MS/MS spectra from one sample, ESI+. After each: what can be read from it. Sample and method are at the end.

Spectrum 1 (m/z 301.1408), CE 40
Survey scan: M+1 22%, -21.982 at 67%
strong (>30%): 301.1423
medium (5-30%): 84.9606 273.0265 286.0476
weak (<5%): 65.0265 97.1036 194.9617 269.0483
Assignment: The ion is C16H22NaO4+. This ion alone may not settle the call. Retention 3.1 min.

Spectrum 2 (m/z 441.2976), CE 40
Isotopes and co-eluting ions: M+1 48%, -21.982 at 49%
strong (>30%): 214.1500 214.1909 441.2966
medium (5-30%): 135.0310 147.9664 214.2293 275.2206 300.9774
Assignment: Ion formula probably C26H42NaO4+. This ion alone may not settle the call. Retention 3.2 min.

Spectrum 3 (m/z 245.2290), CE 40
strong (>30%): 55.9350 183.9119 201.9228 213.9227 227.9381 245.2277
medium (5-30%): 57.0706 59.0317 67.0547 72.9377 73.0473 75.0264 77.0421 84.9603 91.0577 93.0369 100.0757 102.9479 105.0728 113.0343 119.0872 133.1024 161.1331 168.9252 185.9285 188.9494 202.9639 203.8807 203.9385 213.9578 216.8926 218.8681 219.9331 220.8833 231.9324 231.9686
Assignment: By mass alone: 161.1331 C12H17+, 57.0706 C4H9+. No formula scored well. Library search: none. The spectrum may be mixed. Retention 3.1 min.

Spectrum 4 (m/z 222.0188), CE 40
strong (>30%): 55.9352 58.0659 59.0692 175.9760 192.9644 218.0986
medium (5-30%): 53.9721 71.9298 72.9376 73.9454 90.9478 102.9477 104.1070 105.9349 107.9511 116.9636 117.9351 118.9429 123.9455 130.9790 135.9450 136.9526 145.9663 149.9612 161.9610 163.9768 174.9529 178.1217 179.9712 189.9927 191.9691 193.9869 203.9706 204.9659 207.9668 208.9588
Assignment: Reads as inorganic or metal-containing ion. The spectrum may be mixed. Retention 3.2 min.

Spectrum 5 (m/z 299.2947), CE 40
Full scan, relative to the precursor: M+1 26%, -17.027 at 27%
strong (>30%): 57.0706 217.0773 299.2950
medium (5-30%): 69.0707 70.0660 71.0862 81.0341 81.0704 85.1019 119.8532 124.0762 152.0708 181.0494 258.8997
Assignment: By mass alone: 85.1019 C6H13+, 81.0704 C6H9+, 81.0341 C5H5O+, 71.0862 C5H11+, 70.0660 C4H8N+, 69.0707 C5H9+, 57.0706 C4H9+. No formula scored well. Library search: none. Retention 3.2 min.

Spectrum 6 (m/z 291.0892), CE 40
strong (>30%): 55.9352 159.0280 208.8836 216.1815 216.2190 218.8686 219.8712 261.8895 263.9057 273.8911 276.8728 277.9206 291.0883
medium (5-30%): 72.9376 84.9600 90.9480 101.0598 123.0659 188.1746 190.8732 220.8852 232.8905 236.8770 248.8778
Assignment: Reads as inorganic or metal-containing ion. The spectrum may be mixed. Retention 3.2 min.

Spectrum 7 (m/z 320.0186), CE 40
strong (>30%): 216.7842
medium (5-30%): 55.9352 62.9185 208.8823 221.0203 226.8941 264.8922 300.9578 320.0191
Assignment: Reads as inorganic or metal-containing ion. The spectrum may be mixed. Retention 3.1 min.

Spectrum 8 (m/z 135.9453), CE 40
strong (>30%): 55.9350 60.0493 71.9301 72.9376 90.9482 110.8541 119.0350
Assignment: Reads as inorganic or metal-containing ion. The spectrum may be mixed. Retention 3.1 min.

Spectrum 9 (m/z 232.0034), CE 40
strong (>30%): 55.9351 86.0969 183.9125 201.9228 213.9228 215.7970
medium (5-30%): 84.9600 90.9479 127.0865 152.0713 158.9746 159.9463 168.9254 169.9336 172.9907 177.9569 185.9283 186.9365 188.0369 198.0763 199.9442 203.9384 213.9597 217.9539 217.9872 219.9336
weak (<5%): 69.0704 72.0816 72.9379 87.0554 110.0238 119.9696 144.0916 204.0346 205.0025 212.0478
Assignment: Reads as inorganic or metal-containing ion. The spectrum may be mixed. Retention 3.2 min.

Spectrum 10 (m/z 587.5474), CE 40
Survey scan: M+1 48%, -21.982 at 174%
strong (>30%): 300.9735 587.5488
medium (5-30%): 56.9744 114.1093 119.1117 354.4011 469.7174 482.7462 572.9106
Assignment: Reads as inorganic or metal-containing ion. Retention 3.1 min.

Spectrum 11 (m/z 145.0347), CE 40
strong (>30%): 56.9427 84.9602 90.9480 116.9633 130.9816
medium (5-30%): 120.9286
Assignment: Reads as inorganic or metal-containing ion. The spectrum may be mixed. Retention 3.2 min.

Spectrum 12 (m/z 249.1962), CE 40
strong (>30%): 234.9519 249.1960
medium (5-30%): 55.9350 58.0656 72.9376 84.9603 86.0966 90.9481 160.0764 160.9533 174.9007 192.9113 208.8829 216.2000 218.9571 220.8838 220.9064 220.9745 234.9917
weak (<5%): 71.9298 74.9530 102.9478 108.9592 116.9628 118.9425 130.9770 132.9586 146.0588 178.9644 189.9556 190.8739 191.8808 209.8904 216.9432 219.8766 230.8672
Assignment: Reads as inorganic or metal-containing ion. This scan alone may not settle the call. The spectrum may be mixed. Retention 3.2 min.

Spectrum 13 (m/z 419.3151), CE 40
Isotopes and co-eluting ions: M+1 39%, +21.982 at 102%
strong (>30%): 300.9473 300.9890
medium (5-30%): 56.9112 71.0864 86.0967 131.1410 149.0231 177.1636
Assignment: By mass alone: 86.0967 C5H12N+, 71.0864 C5H11+. No formula scored well. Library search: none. Retention 3.1 min.

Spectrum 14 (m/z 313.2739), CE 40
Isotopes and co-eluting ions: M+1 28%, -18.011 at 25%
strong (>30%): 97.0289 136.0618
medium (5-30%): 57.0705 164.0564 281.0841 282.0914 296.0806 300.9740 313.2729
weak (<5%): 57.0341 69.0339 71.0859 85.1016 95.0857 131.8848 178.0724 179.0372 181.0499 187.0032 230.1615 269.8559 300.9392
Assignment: Ion formula probably C19H37O3+. This scan alone may not settle the call. Some main peaks are unassigned, so the spectrum may be mixed. Retention 3.2 min.

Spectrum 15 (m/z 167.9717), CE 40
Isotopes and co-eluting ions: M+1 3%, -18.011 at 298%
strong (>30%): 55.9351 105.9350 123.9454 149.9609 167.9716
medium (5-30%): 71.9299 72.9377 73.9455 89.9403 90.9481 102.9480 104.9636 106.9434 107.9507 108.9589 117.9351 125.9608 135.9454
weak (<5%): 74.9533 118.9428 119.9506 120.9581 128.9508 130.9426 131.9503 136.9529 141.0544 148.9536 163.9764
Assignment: Reads as inorganic or metal-containing ion. Retention 3.2 min.

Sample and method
Source: Triticum aestivum
Mass spectrometer: Thermo Q Exactive HF-X Orbitrap
Sample metadata: extract: 80% methanol; material: grain; method: positive polarity, C18; strain: Zhoumai 22; sample source: wheat grains; cultivar: ZM22
Dataset: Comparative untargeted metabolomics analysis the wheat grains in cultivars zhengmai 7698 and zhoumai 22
